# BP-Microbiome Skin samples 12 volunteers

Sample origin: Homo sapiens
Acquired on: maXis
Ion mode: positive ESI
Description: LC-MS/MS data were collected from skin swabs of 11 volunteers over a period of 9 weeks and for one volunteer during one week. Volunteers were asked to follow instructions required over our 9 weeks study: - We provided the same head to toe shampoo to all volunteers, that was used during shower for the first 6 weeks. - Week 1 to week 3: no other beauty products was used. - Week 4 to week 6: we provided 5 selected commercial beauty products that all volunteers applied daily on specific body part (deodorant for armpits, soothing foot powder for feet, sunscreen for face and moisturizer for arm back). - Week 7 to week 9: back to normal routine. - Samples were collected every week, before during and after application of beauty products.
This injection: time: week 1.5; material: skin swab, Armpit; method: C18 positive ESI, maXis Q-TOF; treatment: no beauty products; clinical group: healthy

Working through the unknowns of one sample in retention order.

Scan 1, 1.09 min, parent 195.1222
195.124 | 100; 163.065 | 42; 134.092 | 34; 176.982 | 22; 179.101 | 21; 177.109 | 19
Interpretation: Best ion formula, uncertain: C8H19O5+.

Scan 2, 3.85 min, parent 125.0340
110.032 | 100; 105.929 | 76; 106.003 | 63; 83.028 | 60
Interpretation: Best ion formula, uncertain: C5H5N2O2+. Much of the strong signal is not assigned to this ion.

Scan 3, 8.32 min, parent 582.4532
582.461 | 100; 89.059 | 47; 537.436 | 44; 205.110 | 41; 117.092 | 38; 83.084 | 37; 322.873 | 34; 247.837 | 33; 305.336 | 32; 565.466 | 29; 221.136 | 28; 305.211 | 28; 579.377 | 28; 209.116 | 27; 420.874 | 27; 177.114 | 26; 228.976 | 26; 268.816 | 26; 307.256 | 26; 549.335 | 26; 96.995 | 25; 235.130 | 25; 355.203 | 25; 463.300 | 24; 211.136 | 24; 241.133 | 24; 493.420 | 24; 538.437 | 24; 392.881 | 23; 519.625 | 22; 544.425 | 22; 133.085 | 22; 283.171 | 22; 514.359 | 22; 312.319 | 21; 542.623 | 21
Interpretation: Best ion formula, uncertain: C30H64NO9+. The call may need more than this one scan. Much of the strong signal is not assigned to this ion.

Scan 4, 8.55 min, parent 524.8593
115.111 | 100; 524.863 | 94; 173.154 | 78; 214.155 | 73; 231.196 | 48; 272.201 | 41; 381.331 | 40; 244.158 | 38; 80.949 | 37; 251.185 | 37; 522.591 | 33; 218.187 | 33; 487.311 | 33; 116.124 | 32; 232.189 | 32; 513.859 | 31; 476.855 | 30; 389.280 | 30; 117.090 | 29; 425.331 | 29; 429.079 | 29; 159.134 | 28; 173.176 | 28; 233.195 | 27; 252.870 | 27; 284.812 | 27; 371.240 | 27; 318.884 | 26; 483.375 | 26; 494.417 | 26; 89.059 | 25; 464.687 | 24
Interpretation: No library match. No confident formula. Losses from the precursor: CH4S to 476.855. By mass alone: 173.176 C8H21N4+, 89.059 C4H9O2+. Often a marker: 89.059 (polyethylene glycol unit); isomers are possible.

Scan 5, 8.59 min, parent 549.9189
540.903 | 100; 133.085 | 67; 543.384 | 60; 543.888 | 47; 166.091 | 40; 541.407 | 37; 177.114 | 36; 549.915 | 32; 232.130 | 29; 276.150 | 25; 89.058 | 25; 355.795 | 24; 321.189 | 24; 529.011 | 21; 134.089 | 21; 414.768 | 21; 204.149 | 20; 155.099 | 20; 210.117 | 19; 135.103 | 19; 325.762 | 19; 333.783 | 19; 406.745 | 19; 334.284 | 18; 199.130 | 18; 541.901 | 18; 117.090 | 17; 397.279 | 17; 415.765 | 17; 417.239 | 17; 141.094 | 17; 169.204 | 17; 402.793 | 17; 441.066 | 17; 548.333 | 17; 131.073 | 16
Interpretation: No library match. No confident formula. By mass alone: 89.058 C4H9O2+. Often a marker: 89.058 (polyethylene glycol unit); isomers are possible.
